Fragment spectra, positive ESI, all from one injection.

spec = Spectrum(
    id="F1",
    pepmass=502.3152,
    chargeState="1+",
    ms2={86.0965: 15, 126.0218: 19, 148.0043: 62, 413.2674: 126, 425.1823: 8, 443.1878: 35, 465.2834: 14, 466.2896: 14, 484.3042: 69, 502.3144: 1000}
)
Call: [M+Na]+ of C27H45NO6; probably Ala-CA, CC(NC(=O)CCC(C)C1CCC2C3C(O)CC4CC(O)CCC4(C)C3CC(O)C12C)C(=O)O or a near isomer. Retention 274 s.
Annotated peaks: 502.3144 precursor; 484.3042 C27H43NNaO5+; 86.0965 C5H12N+
Possible structures for C27H45NO6 [M+Na]+ (probability): Ala-CA, CC(NC(=O)CCC(C)C1CCC2C3C(O)CC4CC(O)CCC4(C)C3CC(O)C12C)C(=O)O 10%; something else 90%

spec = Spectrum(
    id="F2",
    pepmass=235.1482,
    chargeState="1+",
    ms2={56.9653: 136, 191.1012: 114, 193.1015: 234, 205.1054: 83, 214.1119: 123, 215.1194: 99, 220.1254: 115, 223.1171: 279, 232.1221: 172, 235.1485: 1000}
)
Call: Neutral losses: C3H6 to 193.1015. No formula scored well. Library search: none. Retention 274 s.

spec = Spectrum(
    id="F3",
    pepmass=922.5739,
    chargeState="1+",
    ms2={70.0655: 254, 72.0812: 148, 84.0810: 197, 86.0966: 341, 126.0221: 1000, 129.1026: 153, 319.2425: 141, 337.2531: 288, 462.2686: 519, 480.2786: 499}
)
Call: Low-mass fragments fit 86.0966 C5H12N+, 84.0810 C5H10N+, 72.0812 C4H10N+, 70.0655 C4H8N+. No formula scored well. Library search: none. Retention 274 s.

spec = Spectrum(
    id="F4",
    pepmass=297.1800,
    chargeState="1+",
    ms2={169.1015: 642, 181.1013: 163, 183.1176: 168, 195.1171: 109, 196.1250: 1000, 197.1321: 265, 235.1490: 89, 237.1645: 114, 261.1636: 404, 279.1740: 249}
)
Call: No formula scored well. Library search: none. Retention 275 s.

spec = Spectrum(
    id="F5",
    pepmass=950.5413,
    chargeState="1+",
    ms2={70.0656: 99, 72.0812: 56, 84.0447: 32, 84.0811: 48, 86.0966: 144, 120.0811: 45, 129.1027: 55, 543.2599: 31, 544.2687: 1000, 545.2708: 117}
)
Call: Low-mass fragments fit 86.0966 C5H12N+, 72.0812 C4H10N+, 70.0656 C4H8N+. No formula scored well. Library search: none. Retention 275 s.

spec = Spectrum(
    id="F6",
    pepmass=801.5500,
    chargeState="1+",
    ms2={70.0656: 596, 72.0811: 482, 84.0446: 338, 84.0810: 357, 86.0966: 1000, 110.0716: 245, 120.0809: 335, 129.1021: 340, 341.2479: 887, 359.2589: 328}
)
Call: Low-mass fragments fit 120.0809 C8H10N+, 110.0716 C5H8N3+, 86.0966 C5H12N+, 84.0810 C5H10N+, 84.0446 C4H6NO+, 72.0811 C4H10N+, 70.0656 C4H8N+. No formula scored well. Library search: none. Retention 276 s.

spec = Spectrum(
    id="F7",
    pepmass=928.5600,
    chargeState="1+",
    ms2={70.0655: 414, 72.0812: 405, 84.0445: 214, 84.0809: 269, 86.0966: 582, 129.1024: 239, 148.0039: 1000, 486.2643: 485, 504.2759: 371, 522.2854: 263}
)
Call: Low-mass fragments fit 86.0966 C5H12N+, 84.0809 C5H10N+, 84.0445 C4H6NO+, 72.0812 C4H10N+, 70.0655 C4H8N+. No formula scored well. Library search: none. Retention 276 s.

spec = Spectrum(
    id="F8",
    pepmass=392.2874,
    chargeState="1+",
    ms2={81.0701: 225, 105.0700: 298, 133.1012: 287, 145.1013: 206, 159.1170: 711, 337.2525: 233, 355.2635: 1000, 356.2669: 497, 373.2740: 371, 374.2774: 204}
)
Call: [M+H-H2O]+ of C24H40O5; probably cholic acid, CC(CCC(=O)O)C1CCC2C3C(O)CC4CC(O)CCC4(C)C3CC(O)C12C or a near isomer. The selected precursor is its M+1 isotope peak. Retention 276 s.

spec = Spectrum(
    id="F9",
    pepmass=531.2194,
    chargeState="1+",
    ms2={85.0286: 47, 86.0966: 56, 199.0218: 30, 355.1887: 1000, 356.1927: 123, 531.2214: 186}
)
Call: Ion C26H36NaO10+, likely [M+Na]+ of C26H36O10; structure open. Retention 276 s.
Annotated peaks: 531.2214 precursor; 355.1887 C20H28NaO4+; 85.0286 C4H5O2+

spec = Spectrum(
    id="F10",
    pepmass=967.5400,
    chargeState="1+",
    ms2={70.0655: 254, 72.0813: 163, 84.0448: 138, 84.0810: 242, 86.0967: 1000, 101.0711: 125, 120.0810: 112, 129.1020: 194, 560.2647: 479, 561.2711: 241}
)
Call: Low-mass fragments fit 120.0810 C8H10N+, 101.0711 C4H9N2O+, 86.0967 C5H12N+, 84.0810 C5H10N+, 84.0448 C4H6NO+, 72.0813 C4H10N+, 70.0655 C4H8N+. No formula scored well. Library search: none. Retention 276 s.

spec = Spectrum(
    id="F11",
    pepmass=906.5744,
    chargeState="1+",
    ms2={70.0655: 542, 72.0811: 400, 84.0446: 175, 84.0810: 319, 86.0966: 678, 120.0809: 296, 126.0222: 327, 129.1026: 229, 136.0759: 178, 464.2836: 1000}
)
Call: Low-mass fragments fit 136.0759 C8H10NO+, 120.0809 C8H10N+, 86.0966 C5H12N+, 84.0810 C5H10N+, 84.0446 C4H6NO+, 72.0811 C4H10N+, 70.0655 C4H8N+. No formula scored well. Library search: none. Retention 276 s.

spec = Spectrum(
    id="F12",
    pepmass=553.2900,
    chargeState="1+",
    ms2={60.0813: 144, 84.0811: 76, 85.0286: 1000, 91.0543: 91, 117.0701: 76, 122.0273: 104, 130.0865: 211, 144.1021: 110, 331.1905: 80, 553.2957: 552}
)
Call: Low-mass fragments fit 144.1021 C7H14NO2+, 130.0865 C6H12NO2+, 117.0701 C9H9+, 91.0543 C7H7+, 85.0286 C4H5O2+, 84.0811 C5H10N+, 60.0813 C3H10N+. Ranked ion formulas (unconfirmed): C31H41N2O7+ (score 0.17, explains 95%). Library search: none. Retention 277 s.

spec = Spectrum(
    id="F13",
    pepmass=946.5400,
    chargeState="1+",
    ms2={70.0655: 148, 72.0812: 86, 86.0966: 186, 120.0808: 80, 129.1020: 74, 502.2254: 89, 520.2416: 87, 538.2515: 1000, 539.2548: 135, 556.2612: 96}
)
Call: Low-mass fragments fit 120.0808 C8H10N+, 86.0966 C5H12N+, 72.0812 C4H10N+, 70.0655 C4H8N+. No formula scored well. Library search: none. Retention 277 s.

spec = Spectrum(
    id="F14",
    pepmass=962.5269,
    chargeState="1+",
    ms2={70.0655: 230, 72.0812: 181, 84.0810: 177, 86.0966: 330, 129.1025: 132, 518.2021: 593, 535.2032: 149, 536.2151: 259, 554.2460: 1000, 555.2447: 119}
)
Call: Low-mass fragments fit 86.0966 C5H12N+, 84.0810 C5H10N+, 72.0812 C4H10N+, 70.0655 C4H8N+. No formula scored well. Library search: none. Retention 278 s.

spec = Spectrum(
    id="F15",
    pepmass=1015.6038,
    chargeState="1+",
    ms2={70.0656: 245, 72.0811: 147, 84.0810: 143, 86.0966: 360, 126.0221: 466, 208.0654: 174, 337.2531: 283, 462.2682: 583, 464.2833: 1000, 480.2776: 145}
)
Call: Low-mass fragments fit 86.0966 C5H12N+, 84.0810 C5H10N+, 72.0811 C4H10N+, 70.0656 C4H8N+. No formula scored well. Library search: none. Retention 279 s.

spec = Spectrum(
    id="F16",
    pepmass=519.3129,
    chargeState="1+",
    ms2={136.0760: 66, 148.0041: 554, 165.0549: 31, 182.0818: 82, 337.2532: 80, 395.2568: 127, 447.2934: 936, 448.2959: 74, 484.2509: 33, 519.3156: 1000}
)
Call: Tentatively CCCCCCCOCCOCCOCCOCCOCCOCCOCCOCCC(=O)O (C24H48O10, [M+Na]+). A better scan would help confirm this. Retention 279 s.
Annotated peaks: 519.3156 precursor; 447.2934 C21H44NaO8+
Possible structures for C24H48O10 [M+Na]+ (probability): CCCCCCCOCCOCCOCCOCCOCCOCCOCCOCCC(=O)O 57%; something else 43%

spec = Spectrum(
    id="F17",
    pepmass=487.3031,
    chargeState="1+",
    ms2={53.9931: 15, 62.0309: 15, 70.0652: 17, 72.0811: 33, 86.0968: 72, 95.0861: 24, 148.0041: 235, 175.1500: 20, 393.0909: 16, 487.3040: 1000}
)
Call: Low-mass fragments fit 95.0861 C7H11+, 86.0968 C5H12N+, 72.0811 C4H10N+, 70.0652 C4H8N+. No formula scored well. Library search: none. Retention 280 s.

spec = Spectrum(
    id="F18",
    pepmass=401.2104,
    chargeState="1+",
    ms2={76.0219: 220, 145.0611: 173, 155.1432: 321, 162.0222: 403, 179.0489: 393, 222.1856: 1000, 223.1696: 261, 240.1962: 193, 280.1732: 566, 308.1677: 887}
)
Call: Ion C19H33N2O5S+, likely [M+H]+ of C19H32N2O5S; structure open. Likely class: Carboxylic acids and derivatives. Retention 280 s.
Annotated peaks: 308.1677 C17H26NO2S+; 280.1732 C16H26NOS+; 240.1962 C14H26NO2+; 223.1696 C14H23O2+; 222.1856 C14H24NO+; 162.0222 C5H8NO3S+; 155.1432 C10H19O+; 145.0611 C5H9N2O3+; 76.0219 C2H6NS+

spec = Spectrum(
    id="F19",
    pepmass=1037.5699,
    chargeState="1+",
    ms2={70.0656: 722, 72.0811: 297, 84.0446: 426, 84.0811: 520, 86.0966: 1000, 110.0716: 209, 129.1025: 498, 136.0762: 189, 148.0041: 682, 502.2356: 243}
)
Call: Low-mass fragments fit 136.0762 C8H10NO+, 110.0716 C5H8N3+, 86.0966 C5H12N+, 84.0811 C5H10N+, 84.0446 C4H6NO+, 72.0811 C4H10N+, 70.0656 C4H8N+. No formula scored well. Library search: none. Retention 281 s.

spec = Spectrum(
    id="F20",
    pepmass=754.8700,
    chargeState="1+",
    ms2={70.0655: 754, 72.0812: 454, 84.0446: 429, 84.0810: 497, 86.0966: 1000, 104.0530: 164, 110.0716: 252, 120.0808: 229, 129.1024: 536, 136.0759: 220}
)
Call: Low-mass fragments fit 136.0759 C8H10NO+, 120.0808 C8H10N+, 110.0716 C5H8N3+, 86.0966 C5H12N+, 84.0810 C5H10N+, 84.0446 C4H6NO+, 72.0812 C4H10N+, 70.0655 C4H8N+. No formula scored well. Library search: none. Retention 283 s.

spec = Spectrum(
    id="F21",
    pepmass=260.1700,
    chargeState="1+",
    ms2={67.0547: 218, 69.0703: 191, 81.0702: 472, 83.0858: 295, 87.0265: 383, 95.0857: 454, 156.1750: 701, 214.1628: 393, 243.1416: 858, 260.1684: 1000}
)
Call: Low-mass fragments fit 156.1750 C10H22N+, 95.0857 C7H11+, 83.0858 C6H11+, 81.0702 C6H9+, 69.0703 C5H9+, 67.0547 C5H7+. No formula scored well. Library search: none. Retention 284 s.

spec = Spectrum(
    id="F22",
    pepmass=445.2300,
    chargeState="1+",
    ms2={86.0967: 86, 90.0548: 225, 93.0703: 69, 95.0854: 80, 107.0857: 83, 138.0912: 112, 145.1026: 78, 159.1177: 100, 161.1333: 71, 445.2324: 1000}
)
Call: Low-mass fragments fit 161.1333 C12H17+, 159.1177 C12H15+, 107.0857 C8H11+, 95.0854 C7H11+, 93.0703 C7H9+, 90.0548 C3H8NO2+, 86.0967 C5H12N+. No formula scored well. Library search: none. Retention 284 s.

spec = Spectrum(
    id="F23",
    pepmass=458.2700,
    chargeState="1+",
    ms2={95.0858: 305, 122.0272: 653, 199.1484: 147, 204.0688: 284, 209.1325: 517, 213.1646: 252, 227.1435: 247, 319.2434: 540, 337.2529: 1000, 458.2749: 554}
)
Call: Best ion formula, uncertain: C27H40NO3S+. Retention 285 s.
Annotated peaks: 458.2749 precursor; 337.2529 C24H33O+; 319.2434 C24H31+; 227.1435 C16H19O+; 213.1646 C16H21+; 209.1325 C16H17+; 204.0688 C8H14NO3S+; 199.1484 C15H19+; 122.0272 C3H8NO2S+; 95.0858 C7H11+

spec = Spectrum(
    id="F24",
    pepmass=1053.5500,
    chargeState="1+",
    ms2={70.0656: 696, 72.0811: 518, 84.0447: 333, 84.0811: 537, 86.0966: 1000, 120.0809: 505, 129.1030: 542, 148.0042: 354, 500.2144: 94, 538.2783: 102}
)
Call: Low-mass fragments fit 120.0809 C8H10N+, 86.0966 C5H12N+, 84.0811 C5H10N+, 84.0447 C4H6NO+, 72.0811 C4H10N+, 70.0656 C4H8N+. No formula scored well. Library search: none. Retention 285 s.

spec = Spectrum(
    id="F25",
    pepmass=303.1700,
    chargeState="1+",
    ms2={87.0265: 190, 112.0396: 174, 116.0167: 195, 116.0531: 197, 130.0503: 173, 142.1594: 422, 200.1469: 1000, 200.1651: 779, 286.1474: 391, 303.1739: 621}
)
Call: Low-mass fragments fit 142.1594 C9H20N+, 130.0503 C5H8NO3+, 112.0396 C5H6NO2+. No formula scored well. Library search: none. Retention 286 s.

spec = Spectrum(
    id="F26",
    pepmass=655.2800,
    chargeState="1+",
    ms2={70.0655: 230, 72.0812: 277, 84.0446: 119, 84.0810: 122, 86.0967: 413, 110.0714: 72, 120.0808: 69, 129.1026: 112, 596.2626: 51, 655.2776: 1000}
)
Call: Low-mass fragments fit 120.0808 C8H10N+, 110.0714 C5H8N3+, 86.0967 C5H12N+, 84.0810 C5H10N+, 84.0446 C4H6NO+, 72.0812 C4H10N+, 70.0655 C4H8N+. No formula scored well. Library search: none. Retention 288 s.

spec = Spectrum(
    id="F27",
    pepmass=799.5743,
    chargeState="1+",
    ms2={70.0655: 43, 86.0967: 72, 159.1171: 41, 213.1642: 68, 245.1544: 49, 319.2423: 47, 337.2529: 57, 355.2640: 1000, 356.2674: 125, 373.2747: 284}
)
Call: Best ion formula, uncertain: C48H79O9+. This ion alone may not settle the call. Retention 288 s.
Annotated peaks: 373.2747 C24H37O3+; 355.2640 C24H35O2+; 337.2529 C24H33O+; 319.2423 C24H31+; 245.1544 C16H21O2+; 213.1642 C16H21+; 159.1171 C12H15+

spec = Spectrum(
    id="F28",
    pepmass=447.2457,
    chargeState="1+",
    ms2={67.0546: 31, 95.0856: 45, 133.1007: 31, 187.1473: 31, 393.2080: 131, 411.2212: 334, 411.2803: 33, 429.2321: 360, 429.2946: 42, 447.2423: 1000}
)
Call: Low-mass fragments fit 95.0856 C7H11+, 67.0546 C5H7+. No formula scored well. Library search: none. Retention 288 s.

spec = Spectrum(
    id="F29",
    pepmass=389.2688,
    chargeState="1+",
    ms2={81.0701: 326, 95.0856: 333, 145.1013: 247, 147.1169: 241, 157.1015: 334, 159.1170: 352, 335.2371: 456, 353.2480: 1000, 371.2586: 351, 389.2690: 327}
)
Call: [M+H-2H2O]+ of C24H40O6; probably CC(CCC(=O)O)C1CCC2C3C(O)C(O)C4CC(O)CCC4(C)C3CC(O)C12C or a near isomer. Likely class: Steroids and steroid derivatives. Retention 289 s.
Annotated peaks: 389.2690 precursor; 371.2586 C24H35O3+; 353.2480 C24H33O2+; 335.2371 C24H31O+; 159.1170 C12H15+; 157.1015 C12H13+; 147.1169 C11H15+; 145.1013 C11H13+; 95.0856 C7H11+; 81.0701 C6H9+
Possible structures (probability): 3beta,7alpha,12alpha-Trihydroxychol-5-en-24-oic Acid, CC(CCC(=O)O)C1CCC2C3C(O)C=C4CC(O)CCC4(C)C3CC(O)C12C as [M+H-H2O]+ 11%; CC(CCC(=O)O)C1CCC2C3C(O)C(O)C4CC(O)CCC4(C)C3CC(O)C12C as [M+H-2H2O]+ 5%; CC(CCC(=O)O)C1CCC2C3C(=O)C(O)C4CC(O)CCC4(C)C3CCC12C as [M+H-H2O]+ 4%; something else 80%

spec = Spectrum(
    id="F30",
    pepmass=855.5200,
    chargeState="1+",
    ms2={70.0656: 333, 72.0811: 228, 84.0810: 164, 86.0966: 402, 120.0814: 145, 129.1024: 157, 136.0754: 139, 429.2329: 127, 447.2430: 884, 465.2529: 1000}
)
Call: Low-mass fragments fit 120.0814 C8H10N+, 86.0966 C5H12N+, 84.0810 C5H10N+, 72.0811 C4H10N+, 70.0656 C4H8N+. No formula scored well. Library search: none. Retention 291 s.

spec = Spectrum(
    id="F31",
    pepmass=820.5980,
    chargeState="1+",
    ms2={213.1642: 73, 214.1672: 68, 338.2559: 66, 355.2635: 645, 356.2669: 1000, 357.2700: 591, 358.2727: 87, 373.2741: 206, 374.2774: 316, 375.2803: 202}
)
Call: No formula scored well. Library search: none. Retention 292 s.

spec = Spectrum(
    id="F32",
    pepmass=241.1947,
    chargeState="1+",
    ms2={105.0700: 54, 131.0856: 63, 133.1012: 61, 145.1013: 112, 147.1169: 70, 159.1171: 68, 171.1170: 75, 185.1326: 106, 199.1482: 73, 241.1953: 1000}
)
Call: Ion C18H25+, likely [M+H-2H2O]+ of C18H28O2; structure open. Retention 292 s.
Annotated peaks: 241.1953 precursor; 199.1482 C15H19+; 185.1326 C14H17+; 171.1170 C13H15+; 159.1171 C12H15+; 147.1169 C11H15+; 145.1013 C11H13+; 133.1012 C10H13+; 131.0856 C10H11+; 105.0700 C8H9+
Possible structures (probability): 19 norandrosterone, CC12CCC3C4CCC(O)CC4CCC3C1CCC2=O as [M+H-2H2O]+ 26%; CC1=C2CCC3C4=C(CCC3C2CC1)CC(O)CC4 as [M+H-H2O]+ 8%; CC12CCC3C4=C(CCCC4)CCC3C1CCC2=O as [M+H-H2O]+ 3%; something else 63%

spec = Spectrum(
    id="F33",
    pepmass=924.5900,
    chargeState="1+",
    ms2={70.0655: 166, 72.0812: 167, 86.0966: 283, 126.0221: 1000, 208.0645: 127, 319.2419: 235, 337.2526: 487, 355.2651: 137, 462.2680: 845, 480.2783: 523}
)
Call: Low-mass fragments fit 86.0966 C5H12N+, 72.0812 C4H10N+, 70.0655 C4H8N+. No formula scored well. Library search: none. Retention 293 s.

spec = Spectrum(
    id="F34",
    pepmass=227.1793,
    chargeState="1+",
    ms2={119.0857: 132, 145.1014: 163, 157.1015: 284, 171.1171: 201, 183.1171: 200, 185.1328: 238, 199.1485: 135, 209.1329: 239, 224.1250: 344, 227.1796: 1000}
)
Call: Best ion formula, uncertain: C17H23+. Retention 296 s.
Annotated peaks: 227.1796 precursor; 199.1485 C15H19+; 185.1328 C14H17+; 183.1171 C14H15+; 171.1171 C13H15+; 157.1015 C12H13+; 145.1014 C11H13+; 119.0857 C9H11+

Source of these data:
Organism or sample type: Mus musculus
Acquired on: Q Exactive
Method: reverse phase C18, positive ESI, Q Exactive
Extract: methanol-water (1:1)
Dataset: ABX 3D Mouse Plates 1-16
